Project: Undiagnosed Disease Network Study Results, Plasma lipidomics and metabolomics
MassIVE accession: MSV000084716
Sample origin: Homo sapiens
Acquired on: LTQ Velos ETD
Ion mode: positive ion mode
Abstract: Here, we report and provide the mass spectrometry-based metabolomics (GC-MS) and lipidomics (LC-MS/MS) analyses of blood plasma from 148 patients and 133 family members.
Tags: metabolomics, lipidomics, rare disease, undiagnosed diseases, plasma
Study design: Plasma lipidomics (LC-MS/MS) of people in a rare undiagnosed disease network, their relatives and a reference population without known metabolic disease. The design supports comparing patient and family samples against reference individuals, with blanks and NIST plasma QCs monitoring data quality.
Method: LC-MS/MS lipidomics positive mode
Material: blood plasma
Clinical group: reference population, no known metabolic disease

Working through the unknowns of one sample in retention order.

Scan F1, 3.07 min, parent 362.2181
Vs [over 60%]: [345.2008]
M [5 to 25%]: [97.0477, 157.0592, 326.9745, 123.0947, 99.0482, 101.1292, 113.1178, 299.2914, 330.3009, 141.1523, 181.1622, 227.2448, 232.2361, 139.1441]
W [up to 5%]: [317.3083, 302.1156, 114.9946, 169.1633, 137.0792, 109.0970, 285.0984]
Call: The ion is C17H32NO7+. A better scan would help confirm this. Some main peaks are unassigned, so the spectrum may be mixed.

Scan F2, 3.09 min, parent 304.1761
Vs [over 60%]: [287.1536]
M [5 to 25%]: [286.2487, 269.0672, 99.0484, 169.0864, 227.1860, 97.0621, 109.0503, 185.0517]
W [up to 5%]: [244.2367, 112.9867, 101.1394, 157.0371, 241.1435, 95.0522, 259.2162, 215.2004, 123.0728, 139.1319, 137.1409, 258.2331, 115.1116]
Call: Tentative composition C14H26NO6+. A better scan would help confirm this.

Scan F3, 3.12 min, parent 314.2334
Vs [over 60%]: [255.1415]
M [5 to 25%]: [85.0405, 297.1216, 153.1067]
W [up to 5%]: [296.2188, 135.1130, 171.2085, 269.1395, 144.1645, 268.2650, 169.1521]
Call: Tentative composition C17H32NO4+. A better scan would help confirm this. Some main peaks are unassigned, so the spectrum may be mixed.

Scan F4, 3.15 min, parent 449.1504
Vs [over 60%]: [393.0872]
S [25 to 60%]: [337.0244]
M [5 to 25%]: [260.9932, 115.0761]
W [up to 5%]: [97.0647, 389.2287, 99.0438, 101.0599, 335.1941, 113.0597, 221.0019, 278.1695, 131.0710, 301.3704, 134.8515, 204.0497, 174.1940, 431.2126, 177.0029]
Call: Tentative formulas, best first: C20H25N4O6S+ (78% of fragment height). Mass differences fit C4H8 to 393.0872. Small ions: 115.0761 C6H11O2+.

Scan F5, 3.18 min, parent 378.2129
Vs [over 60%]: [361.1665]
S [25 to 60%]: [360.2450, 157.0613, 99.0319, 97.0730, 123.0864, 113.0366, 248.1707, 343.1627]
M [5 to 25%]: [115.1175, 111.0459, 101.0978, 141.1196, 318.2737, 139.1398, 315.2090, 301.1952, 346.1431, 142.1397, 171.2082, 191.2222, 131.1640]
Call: Tentative composition C17H32NO8+. A better scan would help confirm this. Some main peaks are unassigned, so the spectrum may be mixed.

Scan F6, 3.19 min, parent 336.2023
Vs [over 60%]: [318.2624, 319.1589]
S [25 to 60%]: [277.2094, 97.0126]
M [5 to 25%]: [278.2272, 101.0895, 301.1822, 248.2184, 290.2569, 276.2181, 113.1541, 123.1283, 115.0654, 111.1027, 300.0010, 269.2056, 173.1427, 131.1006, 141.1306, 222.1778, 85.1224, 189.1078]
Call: Tentative composition C15H30NO7+. Another ion of the same compound would help confirm this. Some main peaks are unassigned, so the spectrum may be mixed.

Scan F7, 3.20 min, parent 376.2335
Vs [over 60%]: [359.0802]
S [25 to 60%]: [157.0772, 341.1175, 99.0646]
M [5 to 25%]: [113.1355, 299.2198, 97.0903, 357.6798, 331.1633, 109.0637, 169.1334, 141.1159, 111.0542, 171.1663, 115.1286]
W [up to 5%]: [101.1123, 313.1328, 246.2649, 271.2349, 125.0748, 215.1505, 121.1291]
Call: The ion is C18H34NO7+. A better scan would help confirm this. Some main peaks are unassigned, so the spectrum may be mixed.

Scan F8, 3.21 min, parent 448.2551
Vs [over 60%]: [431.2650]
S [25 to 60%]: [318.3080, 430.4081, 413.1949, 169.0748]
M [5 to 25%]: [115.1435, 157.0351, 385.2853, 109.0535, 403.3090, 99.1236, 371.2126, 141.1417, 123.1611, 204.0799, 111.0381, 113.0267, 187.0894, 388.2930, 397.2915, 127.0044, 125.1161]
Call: Tentative composition C21H38NO9+. A better scan would help confirm this. Some main peaks are unassigned, so the spectrum may be mixed.

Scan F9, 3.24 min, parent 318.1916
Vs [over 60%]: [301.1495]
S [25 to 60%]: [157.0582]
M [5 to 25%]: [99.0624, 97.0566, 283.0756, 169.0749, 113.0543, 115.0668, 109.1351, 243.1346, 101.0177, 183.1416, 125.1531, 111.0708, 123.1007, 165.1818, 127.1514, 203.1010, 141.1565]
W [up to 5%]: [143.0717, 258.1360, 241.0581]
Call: The ion is C15H28NO6+. A better scan would help confirm this.

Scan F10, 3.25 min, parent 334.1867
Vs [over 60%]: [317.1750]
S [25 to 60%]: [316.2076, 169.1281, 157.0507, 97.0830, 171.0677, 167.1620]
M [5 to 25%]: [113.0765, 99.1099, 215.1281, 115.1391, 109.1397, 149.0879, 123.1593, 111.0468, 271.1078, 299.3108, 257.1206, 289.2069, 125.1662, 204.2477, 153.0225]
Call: The ion is C15H28NO7+. A better scan would help confirm this. Some main peaks are unassigned, so the spectrum may be mixed.

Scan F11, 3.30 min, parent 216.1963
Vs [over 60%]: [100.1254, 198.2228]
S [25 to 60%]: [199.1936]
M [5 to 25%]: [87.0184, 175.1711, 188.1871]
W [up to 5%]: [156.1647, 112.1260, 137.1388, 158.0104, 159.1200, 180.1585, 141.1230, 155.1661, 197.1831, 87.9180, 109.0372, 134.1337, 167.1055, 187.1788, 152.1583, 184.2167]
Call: Tentative composition C12H26NO2+. A better scan would help confirm this.

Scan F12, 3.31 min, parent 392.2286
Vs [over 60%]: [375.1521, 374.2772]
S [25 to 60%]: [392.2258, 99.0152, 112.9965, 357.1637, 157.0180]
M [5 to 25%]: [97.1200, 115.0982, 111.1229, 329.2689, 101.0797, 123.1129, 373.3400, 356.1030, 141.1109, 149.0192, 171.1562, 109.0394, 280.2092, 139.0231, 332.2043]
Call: Small ions: 115.0982 C4H11N4+, 109.0394 C5H5N2O+.

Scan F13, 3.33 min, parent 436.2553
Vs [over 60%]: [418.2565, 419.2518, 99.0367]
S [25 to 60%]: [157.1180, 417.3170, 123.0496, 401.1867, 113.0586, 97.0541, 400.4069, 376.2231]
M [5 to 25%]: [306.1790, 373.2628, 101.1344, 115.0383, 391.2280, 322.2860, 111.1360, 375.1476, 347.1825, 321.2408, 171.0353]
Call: Tentative composition C20H38NO9+. A better scan would help confirm this. Some main peaks are unassigned, so the spectrum may be mixed.

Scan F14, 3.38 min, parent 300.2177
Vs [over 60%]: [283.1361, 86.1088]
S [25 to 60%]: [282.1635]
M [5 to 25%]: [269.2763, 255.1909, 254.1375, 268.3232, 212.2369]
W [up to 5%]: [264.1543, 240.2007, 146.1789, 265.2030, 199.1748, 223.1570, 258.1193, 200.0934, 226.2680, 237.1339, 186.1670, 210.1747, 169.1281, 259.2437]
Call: Tentative composition C16H30NO4+. A better scan would help confirm this.

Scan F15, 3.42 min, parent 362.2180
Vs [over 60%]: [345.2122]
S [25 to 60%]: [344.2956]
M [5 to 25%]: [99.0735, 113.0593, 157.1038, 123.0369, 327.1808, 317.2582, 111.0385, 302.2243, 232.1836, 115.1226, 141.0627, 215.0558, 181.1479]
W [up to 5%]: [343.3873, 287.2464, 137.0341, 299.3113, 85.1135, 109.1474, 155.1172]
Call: The ion is C17H32NO7+. A better scan would help confirm this.
